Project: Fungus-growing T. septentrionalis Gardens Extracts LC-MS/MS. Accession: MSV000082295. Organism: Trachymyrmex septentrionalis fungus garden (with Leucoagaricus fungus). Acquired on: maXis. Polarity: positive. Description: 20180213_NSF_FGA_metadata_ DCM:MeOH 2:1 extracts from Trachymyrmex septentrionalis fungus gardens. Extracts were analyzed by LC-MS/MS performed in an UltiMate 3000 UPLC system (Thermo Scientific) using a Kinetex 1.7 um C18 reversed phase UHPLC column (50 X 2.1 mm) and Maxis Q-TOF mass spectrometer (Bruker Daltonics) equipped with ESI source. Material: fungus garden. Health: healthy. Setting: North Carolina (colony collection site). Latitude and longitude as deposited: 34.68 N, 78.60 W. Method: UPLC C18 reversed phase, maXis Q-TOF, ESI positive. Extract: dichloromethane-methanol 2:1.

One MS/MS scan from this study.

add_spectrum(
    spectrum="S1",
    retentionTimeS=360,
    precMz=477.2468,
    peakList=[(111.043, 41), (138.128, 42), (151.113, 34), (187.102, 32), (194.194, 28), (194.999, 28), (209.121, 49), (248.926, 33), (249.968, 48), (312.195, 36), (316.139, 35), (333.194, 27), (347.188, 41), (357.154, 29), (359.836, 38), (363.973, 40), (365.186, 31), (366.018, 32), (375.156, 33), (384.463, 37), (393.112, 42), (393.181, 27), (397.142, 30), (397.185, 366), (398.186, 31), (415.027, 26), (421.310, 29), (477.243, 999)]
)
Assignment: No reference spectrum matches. No formula scored well. Fragments with one fitting formula: 151.113 C10H15O+, 138.128 C9H16N+.
